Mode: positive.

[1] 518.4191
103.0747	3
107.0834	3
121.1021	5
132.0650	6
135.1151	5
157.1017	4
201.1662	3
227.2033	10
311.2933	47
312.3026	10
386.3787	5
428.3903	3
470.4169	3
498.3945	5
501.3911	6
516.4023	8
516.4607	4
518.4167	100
Tentative composition C32H56NO4+. Retention time: 7.3 min.
Fragment ions: 518.4167 C32H56NO4+ (precursor); 501.3911 C32H53O4+ (NH3 lost); 311.2933 C20H39O2+; 157.1017 C12H13+; 132.0650 C5H10NO3+; 103.0747 C5H11O2+

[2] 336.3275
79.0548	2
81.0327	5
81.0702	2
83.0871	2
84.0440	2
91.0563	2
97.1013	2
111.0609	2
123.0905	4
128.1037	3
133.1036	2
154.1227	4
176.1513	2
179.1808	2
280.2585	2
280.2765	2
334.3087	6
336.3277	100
By mass alone: 154.1227 C9H16NO+, 97.1013 C7H13+, 84.0440 C4H6NO+, 81.0702 C6H9+. Commonly read as 84.0440 (glutamate or glutamine fragment), though other structures fit. No confident formula. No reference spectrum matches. Retention time: 7.3 min.

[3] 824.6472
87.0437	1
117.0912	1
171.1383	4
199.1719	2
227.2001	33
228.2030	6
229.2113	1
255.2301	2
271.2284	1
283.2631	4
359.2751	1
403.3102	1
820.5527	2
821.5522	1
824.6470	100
C44H90NO12+; most likely C44H86O12 as [M+NH4]+. No structure assigned. Retention time: 7.4 min.
Fragment ions: 824.6470 C44H90NO12+ (precursor); 283.2631 C18H35O2+; 255.2301 C16H31O2+; 227.2001 C14H27O2+; 171.1383 C10H19O2+
Ranked candidates for C44H86O12 [M+NH4]+: 19% CCCCCCCCCCCCCC(=O)OCCOCCOCCOCCOCCOCCOCCOCCOCCOC(=O)CCCCCCCCCCC (in silico); 81% not listed

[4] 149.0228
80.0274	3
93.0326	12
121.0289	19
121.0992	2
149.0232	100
Tentative composition C8H5O3+. Retention time: 7.5 min.
Fragment ions: 149.0232 C8H5O3+ (precursor); 121.0289 C7H5O2+ (CO lost); 93.0326 C6H5O+ (C2O2 lost)

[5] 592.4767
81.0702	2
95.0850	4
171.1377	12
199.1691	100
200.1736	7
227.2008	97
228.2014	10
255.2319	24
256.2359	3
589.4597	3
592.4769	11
Tentative composition C32H66NO8+. Another ion of the same compound would help confirm this. Retention time: 7.5 min.
Fragment ions: 592.4769 C32H66NO8+ (precursor); 255.2319 C16H31O2+; 227.2008 C14H27O2+; 199.1691 C12H23O2+; 171.1377 C10H19O2+

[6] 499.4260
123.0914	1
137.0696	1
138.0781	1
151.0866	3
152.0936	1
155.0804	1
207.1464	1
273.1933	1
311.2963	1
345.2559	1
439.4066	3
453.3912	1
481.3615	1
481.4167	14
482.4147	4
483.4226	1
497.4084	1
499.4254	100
By mass alone: 151.0866 C8H11N2O+, 123.0914 C7H11N2+. No confident formula. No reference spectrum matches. Retention time: 7.6 min.

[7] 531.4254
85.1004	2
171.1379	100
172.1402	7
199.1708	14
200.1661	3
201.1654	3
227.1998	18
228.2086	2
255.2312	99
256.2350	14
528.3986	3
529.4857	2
Tentative composition C30H59O7+. Retention time: 7.7 min.
Fragment ions: 255.2312 C16H31O2+; 227.1998 C14H27O2+; 171.1379 C10H19O2+
Ranked candidates for C30H58O7 [M+H]+: 48% CCCCCCCCCCCC(=O)OCCOCCOCCOCCOC(=O)CCCCCCCCC; 52% not listed

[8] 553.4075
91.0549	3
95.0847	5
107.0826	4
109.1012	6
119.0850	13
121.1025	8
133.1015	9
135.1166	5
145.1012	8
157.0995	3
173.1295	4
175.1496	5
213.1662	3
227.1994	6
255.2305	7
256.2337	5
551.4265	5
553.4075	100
By mass alone: 145.1012 C11H13+, 135.1166 C10H15+, 119.0850 C9H11+, 109.1012 C8H13+, 95.0847 C7H11+. No confident formula. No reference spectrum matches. Retention time: 7.7 min.

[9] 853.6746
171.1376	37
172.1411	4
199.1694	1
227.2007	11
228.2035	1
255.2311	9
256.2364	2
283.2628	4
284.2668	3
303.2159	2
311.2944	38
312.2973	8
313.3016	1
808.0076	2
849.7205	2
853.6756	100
Tentatively CCCCCCCCCCCCCCCCCC(=O)OCCOCCOCCOCCOCCOCCOCCOC(=O)CCCCCCCCCCCCCCC or a related isomer (C48H94O10, [M+Na]+). Another ion of the same compound would help confirm this. Retention time: 7.9 min.
Fragment ions: 853.6756 C48H94NaO10+ (precursor); 311.2944 C20H39O2+; 283.2628 C18H35O2+; 255.2311 C16H31O2+; 227.2007 C14H27O2+; 171.1376 C10H19O2+

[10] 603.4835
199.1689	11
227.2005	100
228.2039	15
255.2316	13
Candidate ion formulas, none certain: C34H67O8+ (score 0.36, explains 74%). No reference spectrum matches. Retention time: 8.0 min.

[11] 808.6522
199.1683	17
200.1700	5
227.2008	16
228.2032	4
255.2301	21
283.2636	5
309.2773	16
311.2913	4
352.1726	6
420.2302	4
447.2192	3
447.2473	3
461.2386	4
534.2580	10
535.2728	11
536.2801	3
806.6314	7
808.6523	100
No confident formula. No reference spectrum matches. Retention time: 8.1 min.

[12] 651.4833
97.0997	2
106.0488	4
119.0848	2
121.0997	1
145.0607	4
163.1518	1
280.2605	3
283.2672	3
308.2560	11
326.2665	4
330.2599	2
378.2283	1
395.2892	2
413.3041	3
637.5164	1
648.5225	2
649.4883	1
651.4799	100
By mass alone: 145.0607 C5H9N2O3+, 119.0848 C9H11+. No confident formula. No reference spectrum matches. Retention time: 8.1 min.

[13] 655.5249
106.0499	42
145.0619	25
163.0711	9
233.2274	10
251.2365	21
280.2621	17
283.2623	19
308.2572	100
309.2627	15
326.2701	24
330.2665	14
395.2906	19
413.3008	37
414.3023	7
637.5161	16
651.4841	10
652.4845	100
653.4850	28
C37H71N2O7+; most likely C37H70N2O7 as [M+H]+. No structure assigned. Class: Carboxylic acids and derivatives. Retention time: 8.1 min.
Fragment ions: 413.3008 C22H41N2O5+; 395.2906 C22H39N2O4+; 330.2665 C21H34N2O+•; 326.2701 C22H34N2+•; 308.2572 C19H34NO2+; 283.2623 C18H35O2+; 280.2621 C18H34NO+; 251.2365 C17H31O+; 163.0711 C5H11N2O4+; 106.0499 C3H8NO3+
Ranked candidates for C37H70N2O7 [M+H]+: 45% CC(C)CCCCCCCCCCCC(=O)OC(CCCCCCCCCCCC(C)C)CC(=O)NCC(=O)NC(CO)C(=O)O; 7% NAGlySer 15:0/17:0, CCCCCCCCCCCCCCC(=O)OC(CCCCCCCC)CCCCCCCC(=O)NCC(=O)NC(CO)C(=O)O; 48% not listed

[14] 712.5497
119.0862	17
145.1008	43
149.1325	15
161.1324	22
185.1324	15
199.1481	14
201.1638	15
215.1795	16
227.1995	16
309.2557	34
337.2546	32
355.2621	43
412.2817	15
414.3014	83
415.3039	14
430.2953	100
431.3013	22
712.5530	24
C44H74NO6+; most likely C44H73NO6 as [M+H]+. No structure assigned. Retention time: 8.2 min.
Fragment ions: 712.5530 C44H74NO6+ (precursor); 430.2953 C26H40NO4+; 412.2817 C23H40O6+•; 355.2621 C24H35O2+; 309.2557 C23H33+; 227.1995 C14H27O2+; 215.1795 C16H23+; 201.1638 C15H21+; 199.1481 C15H19+; 185.1324 C14H17+; 161.1324 C12H17+; 149.1325 C11H17+; 145.1008 C11H13+
Ranked candidates for C44H73NO6 [M+H]+: 16% CCCCCCCCC=CCCCCCCCC(=O)OC1CCC2(C)C(CCC3C2CC(=O)C2(C)C(C(C)CCC(=O)NCC(=O)O)CCC32)C1 (in silico); 84% not listed

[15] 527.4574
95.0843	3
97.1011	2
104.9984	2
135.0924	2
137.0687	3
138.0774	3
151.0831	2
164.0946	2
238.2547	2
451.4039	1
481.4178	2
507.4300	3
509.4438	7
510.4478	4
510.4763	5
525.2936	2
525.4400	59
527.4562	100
Tentative composition C34H59N2O2+. A better scan would help confirm this. Retention time: 8.2 min.

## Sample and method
Species: Homo sapiens
MS platform: maXis
Method: maXis QTOF LC-MS
Treatment: diet with fewer than 10 types of plants
Study: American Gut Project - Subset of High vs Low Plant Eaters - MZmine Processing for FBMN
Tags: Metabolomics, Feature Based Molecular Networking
